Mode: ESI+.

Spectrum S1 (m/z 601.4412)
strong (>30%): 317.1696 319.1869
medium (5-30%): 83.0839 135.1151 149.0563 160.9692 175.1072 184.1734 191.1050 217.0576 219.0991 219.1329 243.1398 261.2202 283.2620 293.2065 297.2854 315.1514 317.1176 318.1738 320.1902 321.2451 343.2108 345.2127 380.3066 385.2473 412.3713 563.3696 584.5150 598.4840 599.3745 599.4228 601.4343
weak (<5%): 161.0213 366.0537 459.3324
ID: Ion formula probably C37H61O6+. A better scan would help confirm this. Some main peaks are unassigned, so the spectrum may be mixed. Retention 10.7 min.

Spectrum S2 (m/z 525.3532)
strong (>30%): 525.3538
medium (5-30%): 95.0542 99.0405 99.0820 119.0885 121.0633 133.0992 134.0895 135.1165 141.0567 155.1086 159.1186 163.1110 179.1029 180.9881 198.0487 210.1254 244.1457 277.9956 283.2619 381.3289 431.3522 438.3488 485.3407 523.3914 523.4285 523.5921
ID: Ion formula probably C31H50NaO5+. Retention 10.7 min.

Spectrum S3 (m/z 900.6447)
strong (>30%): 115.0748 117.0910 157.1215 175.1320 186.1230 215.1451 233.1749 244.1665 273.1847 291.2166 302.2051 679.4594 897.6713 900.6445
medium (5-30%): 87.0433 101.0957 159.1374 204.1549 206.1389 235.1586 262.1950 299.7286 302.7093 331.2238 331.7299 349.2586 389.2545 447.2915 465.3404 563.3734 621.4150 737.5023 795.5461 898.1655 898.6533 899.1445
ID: Small ions: 117.0910 C6H13O2+, 87.0433 C4H7O2+. Retention 10.7 min.

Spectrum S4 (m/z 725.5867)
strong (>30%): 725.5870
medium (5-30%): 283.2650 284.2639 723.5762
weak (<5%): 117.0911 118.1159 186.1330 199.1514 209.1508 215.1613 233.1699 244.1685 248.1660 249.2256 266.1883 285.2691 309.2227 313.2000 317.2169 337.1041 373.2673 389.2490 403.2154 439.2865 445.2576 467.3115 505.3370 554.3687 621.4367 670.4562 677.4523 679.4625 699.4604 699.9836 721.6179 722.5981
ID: Ion formula probably C41H82NaO8+. This ion alone may not settle the call. Retention 10.8 min.

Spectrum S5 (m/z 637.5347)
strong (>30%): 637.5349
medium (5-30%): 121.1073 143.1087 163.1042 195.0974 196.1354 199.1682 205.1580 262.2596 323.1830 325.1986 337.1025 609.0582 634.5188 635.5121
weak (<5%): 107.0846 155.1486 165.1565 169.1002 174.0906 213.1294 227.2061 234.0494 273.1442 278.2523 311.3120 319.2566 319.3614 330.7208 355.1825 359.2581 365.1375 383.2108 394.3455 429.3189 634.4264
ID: Ion formula probably C39H73O6+. A better scan would help confirm this. Retention 10.8 min.

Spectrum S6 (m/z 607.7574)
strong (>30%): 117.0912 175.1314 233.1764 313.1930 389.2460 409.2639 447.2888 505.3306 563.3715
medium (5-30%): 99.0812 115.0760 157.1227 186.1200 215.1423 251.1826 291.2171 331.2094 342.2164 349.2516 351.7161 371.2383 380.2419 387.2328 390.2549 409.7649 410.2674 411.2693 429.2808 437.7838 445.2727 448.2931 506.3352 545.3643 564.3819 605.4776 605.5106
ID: Small ions: 157.1227 C9H17O2+, 117.0912 C6H13O2+. Retention 10.8 min.

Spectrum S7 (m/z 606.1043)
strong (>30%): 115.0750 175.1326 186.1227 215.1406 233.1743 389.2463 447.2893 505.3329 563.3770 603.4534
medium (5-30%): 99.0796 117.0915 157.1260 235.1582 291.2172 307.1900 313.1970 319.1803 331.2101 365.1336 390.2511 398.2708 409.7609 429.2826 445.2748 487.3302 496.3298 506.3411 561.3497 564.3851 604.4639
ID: Small ions: 117.0915 C6H13O2+, 115.0750 C6H11O2+. Retention 10.8 min.

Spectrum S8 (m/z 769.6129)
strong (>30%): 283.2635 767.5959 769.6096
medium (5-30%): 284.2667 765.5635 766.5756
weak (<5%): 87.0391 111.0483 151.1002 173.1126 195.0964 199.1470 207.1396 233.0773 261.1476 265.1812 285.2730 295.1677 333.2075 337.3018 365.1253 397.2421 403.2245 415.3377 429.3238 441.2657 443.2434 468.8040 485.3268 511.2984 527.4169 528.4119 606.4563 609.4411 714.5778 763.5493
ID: Ion formula probably C43H86NaO9+. This ion alone may not settle the call. Retention 10.8 min.

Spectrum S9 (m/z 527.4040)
strong (>30%): 243.1337 [C14H20NaO2+] 527.4037 [precursor]
medium (5-30%): 217.1177 244.1370 525.3477 525.4030
weak (<5%): 99.0792 120.0892 124.0806 129.0521 137.1321 [C10H17+] 158.1123 178.1277 189.1083 199.1317 214.2542 241.1174 244.1664 245.1416 247.1581 261.1505 270.2821 307.2673 319.1514 327.1989 383.3091 428.2992 451.3734 [C26H52NaO4+ (loss of C6H4)] 499.3560
ID: Ion formula probably C32H56NaO4+. Retention 10.8 min.

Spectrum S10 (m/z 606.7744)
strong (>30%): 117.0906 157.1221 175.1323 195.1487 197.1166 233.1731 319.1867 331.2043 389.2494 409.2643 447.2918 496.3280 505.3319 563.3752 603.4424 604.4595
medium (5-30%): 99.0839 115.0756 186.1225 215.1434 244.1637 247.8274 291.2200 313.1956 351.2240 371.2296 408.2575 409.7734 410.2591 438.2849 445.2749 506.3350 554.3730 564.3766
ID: Small ions: 157.1221 C9H17O2+, 117.0906 C6H13O2+, 115.0756 C6H11O2+. Retention 10.9 min.

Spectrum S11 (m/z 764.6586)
strong (>30%): 283.2620 [C18H35O2+]
medium (5-30%): 85.1015 [C6H13+] 284.2661 307.2624 [C20H35O2+] 764.6574 [precursor]
weak (<5%): 72.0913 109.1041 131.0681 133.0857 134.0863 135.0734 191.1081 233.0745 284.3464 285.2644 289.0958 303.2354 308.2652 309.2701 309.6902 311.2873 327.2902 336.2066 367.3533 368.2162 371.3112 441.3293 471.3426 505.3597 565.4418 617.3448 629.4537 630.4478 761.5780 762.5139 762.5985
ID: Ion formula probably C43H90NO9+. Retention 10.9 min.
Chance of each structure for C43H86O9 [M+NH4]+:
CCCCCCCCCCCCCCCC(=O)OCCOCCOCCOCCOCCOCCOCCOCCCCCCCCCCCCC: 0.48
none of these: 0.52

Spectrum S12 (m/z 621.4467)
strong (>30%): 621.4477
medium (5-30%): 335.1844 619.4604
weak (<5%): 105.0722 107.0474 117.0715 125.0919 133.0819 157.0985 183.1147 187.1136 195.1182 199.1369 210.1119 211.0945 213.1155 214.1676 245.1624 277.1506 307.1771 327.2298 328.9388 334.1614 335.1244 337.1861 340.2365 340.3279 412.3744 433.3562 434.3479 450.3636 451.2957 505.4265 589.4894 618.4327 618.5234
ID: Ion formula probably C38H62NaO5+. This ion alone may not settle the call. Retention 10.9 min.

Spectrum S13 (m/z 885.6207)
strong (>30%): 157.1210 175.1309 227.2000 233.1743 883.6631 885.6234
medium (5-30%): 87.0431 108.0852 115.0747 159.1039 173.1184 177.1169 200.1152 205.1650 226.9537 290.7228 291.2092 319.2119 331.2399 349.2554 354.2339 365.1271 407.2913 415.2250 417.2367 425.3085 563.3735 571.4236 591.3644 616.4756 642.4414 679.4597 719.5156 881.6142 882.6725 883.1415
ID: Small ions: 87.0431 C4H7O2+. Retention 10.9 min.

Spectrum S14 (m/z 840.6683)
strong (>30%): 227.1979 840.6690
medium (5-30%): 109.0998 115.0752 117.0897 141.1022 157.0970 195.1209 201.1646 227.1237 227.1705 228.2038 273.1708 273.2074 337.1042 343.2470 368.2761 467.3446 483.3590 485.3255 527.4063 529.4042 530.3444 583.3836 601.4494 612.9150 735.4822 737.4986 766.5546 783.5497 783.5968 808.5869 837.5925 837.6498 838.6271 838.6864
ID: Small ions: 157.0970 C7H13N2O2+, 141.1022 C7H13N2O+, 115.0752 C6H11O2+. Retention 10.9 min.

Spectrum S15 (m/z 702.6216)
strong (>30%): 309.2773 [C20H37O2+]
medium (5-30%): 310.2796 311.2939 [C20H39O2+] 365.1393 700.5476
weak (<5%): 111.1188 133.0855 135.1167 169.1263 211.1197 217.1196 223.0868 239.1432 245.2261 249.1485 271.1723 284.2959 312.2886 337.0993 357.2682 387.2524 395.3680 409.3765 417.2234 419.2382 427.3546 443.3473 447.3312 505.4173 509.4146 542.4903 643.4221 699.4633 699.5343 700.4717 702.6132
ID: Ion formula probably C41H84NO7+. Retention 10.9 min.

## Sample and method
Organism: Homo sapiens
MS platform: maXis
Study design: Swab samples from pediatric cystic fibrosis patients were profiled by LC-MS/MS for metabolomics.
Method: maXis LC-MS/MS
Clinical group: pediatric cystic fibrosis
Study: Pediatric CF samples
